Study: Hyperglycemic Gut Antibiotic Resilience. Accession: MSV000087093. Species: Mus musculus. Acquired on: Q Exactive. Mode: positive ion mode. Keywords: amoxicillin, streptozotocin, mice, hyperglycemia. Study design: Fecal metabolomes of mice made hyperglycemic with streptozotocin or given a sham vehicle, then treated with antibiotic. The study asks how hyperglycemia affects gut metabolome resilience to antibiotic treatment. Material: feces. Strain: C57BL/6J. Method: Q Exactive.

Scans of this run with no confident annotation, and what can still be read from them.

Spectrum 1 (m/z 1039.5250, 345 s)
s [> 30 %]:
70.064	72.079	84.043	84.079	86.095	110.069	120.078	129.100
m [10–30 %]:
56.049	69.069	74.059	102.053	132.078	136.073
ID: Low-mass fragments fit 86.095 C5H12N+, 84.079 C5H10N+, 74.059 C3H8NO+, 72.079 C4H10N+, 70.064 C4H8N+, 69.069 C5H9+, 56.049 C3H6N+. Commonly read as 86.095 (leucine or isoleucine immonium), 84.079 (lysine or pipecolate immonium), 70.064 (proline immonium), though other structures fit.

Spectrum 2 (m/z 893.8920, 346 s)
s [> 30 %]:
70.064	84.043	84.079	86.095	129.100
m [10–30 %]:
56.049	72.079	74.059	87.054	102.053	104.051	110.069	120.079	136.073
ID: Low-mass fragments fit 84.079 C5H10N+, 74.059 C3H8NO+, 72.079 C4H10N+, 70.064 C4H8N+, 56.049 C3H6N+. Commonly read as 84.079 (lysine or pipecolate immonium), 70.064 (proline immonium), though other structures fit.

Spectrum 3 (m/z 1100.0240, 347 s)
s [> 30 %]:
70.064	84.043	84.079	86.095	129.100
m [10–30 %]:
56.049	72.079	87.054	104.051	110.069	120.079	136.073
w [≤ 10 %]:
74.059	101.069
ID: Low-mass fragments fit 84.079 C5H10N+, 74.059 C3H8NO+, 72.079 C4H10N+, 70.064 C4H8N+, 56.049 C3H6N+. Commonly read as 84.079 (lysine or pipecolate immonium), 70.064 (proline immonium), though other structures fit.

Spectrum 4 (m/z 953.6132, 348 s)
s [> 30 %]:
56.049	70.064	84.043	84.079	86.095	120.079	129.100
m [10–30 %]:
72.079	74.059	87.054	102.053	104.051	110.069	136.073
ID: Low-mass fragments fit 84.079 C5H10N+, 74.059 C3H8NO+, 72.079 C4H10N+, 70.064 C4H8N+, 56.049 C3H6N+. Commonly read as 84.079 (lysine or pipecolate immonium), 70.064 (proline immonium), though other structures fit.

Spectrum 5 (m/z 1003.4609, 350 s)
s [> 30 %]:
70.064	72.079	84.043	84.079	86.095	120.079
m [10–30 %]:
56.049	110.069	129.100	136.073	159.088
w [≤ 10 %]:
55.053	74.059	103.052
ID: Low-mass fragments fit 74.059 C3H8NO+, 72.079 C4H10N+, 70.064 C4H8N+, 56.049 C3H6N+, 55.053 C4H7+. Commonly read as 70.064 (proline immonium), though other structures fit.

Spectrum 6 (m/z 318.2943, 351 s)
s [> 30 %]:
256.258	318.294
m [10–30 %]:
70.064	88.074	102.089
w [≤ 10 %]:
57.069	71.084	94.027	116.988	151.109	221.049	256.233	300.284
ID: Low-mass fragments fit 71.084 C5H11+, 70.064 C4H8N+, 57.069 C4H9+. Commonly read as 70.064 (proline immonium), though other structures fit.

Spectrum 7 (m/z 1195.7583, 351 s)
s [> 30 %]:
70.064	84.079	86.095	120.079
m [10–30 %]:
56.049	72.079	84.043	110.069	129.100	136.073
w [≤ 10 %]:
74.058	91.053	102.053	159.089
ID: Low-mass fragments fit 86.095 C5H12N+, 72.079 C4H10N+, 70.064 C4H8N+, 56.049 C3H6N+. Commonly read as 86.095 (leucine or isoleucine immonium), 70.064 (proline immonium), though other structures fit.

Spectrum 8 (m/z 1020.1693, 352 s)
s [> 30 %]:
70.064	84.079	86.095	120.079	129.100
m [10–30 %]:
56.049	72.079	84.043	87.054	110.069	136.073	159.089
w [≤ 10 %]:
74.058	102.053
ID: Low-mass fragments fit 87.054 C3H7N2O+, 72.079 C4H10N+, 70.064 C4H8N+, 56.049 C3H6N+. Commonly read as 70.064 (proline immonium), though other structures fit.
